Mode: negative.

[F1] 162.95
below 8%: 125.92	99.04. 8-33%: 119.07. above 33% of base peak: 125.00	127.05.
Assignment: Tentative composition C6H3Cl2O-. What was isolated is the M+2 isotope of that ion. Retention time: 42.2 min. Collision energy 35.

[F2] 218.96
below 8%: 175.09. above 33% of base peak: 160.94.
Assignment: Tentative composition C8H5Cl2O3-. This scan alone may not settle the call. Retention time: 42.2 min. Collision energy 35.

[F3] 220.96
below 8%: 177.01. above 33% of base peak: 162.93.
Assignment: Composition C8H5Cl2O3-; not identified further. What was isolated is the M+2 isotope of that ion. Retention time: 42.2 min. Collision energy 35.

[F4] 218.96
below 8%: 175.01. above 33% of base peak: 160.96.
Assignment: [M-H]- of C8H6Cl2O3; a weak lead is 2,4-Dichlorophenoxyacetic acid, O=C(O)COc1ccc(Cl)cc1Cl or something close to it. Likely class: Benzene and substituted derivatives. Retention time: 42.2 min. Collision energy 35.
Chance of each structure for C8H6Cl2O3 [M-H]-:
- 35% 2,4-Dichlorophenoxyacetic acid, O=C(O)COc1ccc(Cl)cc1Cl
- 65% other

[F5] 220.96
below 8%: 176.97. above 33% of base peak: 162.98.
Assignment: Tentative composition C8H5Cl2O3-. What was isolated is the M+2 isotope of that ion. Retention time: 42.2 min. Collision energy 35.

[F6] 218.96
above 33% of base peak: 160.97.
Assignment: Tentative composition C8H5Cl2O3-. Retention time: 42.2 min. Collision energy 35.

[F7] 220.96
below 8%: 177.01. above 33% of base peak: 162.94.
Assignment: Tentative composition C8H5Cl2O3-. What was isolated is the M+2 isotope of that ion. Retention time: 42.2 min. Collision energy 35.

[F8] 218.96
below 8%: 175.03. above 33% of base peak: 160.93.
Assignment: Tentative composition C8H5Cl2O3-. Retention time: 42.3 min. Collision energy 35.

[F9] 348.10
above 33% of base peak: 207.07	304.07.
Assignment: [M-H]- of C16H19N3O4S; a weak lead is Ampicillin, CC1(C)SC2C(NC(=O)C(N)c3ccccc3)C(=O)N2C1C(=O)O or something close to it. This scan alone may not settle the call. Retention time: 42.3 min. Collision energy 35.
Chance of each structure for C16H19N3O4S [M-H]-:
- 56% Ampicillin, CC1(C)SC2C(NC(=O)C(N)c3ccccc3)C(=O)N2C1C(=O)O
- 3% CC1(C)SC2CN(NC(=O)Cc3ccccc3)C(=O)N2C1C(=O)O
- 3% CC1(C(=O)O)CSC2C(NC(=O)C(N)c3ccccc3)C(=O)N2C1
- 38% other

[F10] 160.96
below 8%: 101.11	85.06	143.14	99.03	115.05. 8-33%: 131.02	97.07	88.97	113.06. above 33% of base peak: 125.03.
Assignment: Tentative composition C6H3Cl2O-. Possibly formed in the source. Retention time: 42.3 min. Collision energy 35.

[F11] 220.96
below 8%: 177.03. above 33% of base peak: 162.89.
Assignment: Tentative composition C8H5Cl2O3-. What was isolated is the M+2 isotope of that ion. Retention time: 42.3 min. Collision energy 35.

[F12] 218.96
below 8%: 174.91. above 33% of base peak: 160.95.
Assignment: Composition C8H5Cl2O3-; not identified further. This scan alone may not settle the call. Retention time: 42.3 min. Collision energy 35.

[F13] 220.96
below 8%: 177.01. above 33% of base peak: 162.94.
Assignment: Tentative composition C8H5Cl2O3-. What was isolated is the M+2 isotope of that ion. Retention time: 42.3 min. Collision energy 35.

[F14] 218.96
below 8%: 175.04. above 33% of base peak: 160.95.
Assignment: Composition C8H5Cl2O3-; not identified further. This scan alone may not settle the call. Retention time: 42.3 min. Collision energy 35.

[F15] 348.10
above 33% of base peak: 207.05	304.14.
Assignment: [M-H]- of C16H19N3O4S; a weak lead is Ampicillin, CC1(C)SC2C(NC(=O)C(N)c3ccccc3)C(=O)N2C1C(=O)O or something close to it. This scan alone may not settle the call. Retention time: 42.3 min. Collision energy 35.
Chance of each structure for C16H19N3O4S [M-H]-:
- 56% Ampicillin, CC1(C)SC2C(NC(=O)C(N)c3ccccc3)C(=O)N2C1C(=O)O
- 3% CC1(C)SC2CN(NC(=O)Cc3ccccc3)C(=O)N2C1C(=O)O
- 3% CC1(C(=O)O)CSC2C(NC(=O)C(N)c3ccccc3)C(=O)N2C1
- 38% other

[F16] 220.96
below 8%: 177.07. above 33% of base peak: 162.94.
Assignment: Tentative composition C8H5Cl2O3-. What was isolated is the M+2 isotope of that ion. Retention time: 42.3 min. Collision energy 35.

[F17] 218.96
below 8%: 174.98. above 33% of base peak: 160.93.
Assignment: Composition C8H5Cl2O3-; not identified further. This scan alone may not settle the call. Retention time: 42.3 min. Collision energy 35.

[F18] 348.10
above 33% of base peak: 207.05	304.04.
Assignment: [M-H]- of C16H19N3O4S; a weak lead is Ampicillin, CC1(C)SC2C(NC(=O)C(N)c3ccccc3)C(=O)N2C1C(=O)O or something close to it. This scan alone may not settle the call. Retention time: 42.3 min. Collision energy 35.
Chance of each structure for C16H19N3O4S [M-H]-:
- 56% Ampicillin, CC1(C)SC2C(NC(=O)C(N)c3ccccc3)C(=O)N2C1C(=O)O
- 3% CC1(C)SC2CN(NC(=O)Cc3ccccc3)C(=O)N2C1C(=O)O
- 3% CC1(C(=O)O)CSC2C(NC(=O)C(N)c3ccccc3)C(=O)N2C1
- 38% other

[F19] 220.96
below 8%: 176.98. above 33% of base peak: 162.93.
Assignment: Composition C8H5Cl2O3-; not identified further. What was isolated is the M+2 isotope of that ion. Retention time: 42.4 min. Collision energy 35.

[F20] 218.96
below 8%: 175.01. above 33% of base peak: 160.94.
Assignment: Composition C8H5Cl2O3-; not identified further. This scan alone may not settle the call. Retention time: 42.4 min. Collision energy 35.

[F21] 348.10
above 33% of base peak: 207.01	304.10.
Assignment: Tentative composition C16H18N3O4S-. This scan alone may not settle the call. Retention time: 42.4 min. Collision energy 35.

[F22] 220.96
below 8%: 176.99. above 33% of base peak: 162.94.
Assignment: Tentatively 2,4-Dichlorophenoxyacetic acid, O=C(O)COc1ccc(Cl)cc1Cl (C8H6Cl2O3, [M-H]-). Likely class: Benzene and substituted derivatives. What was isolated is the M+2 isotope of that ion. Retention time: 42.4 min. Collision energy 35.

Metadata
Listed for the study as a whole: Jatropha curcas, blank sample
Instrument: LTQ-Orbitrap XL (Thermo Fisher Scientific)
Sample metadata: organism: Jatropha curcas; dev stage: stage 4; isolate: KDRI2022_SE15_JC0004; tissue: fruit
Data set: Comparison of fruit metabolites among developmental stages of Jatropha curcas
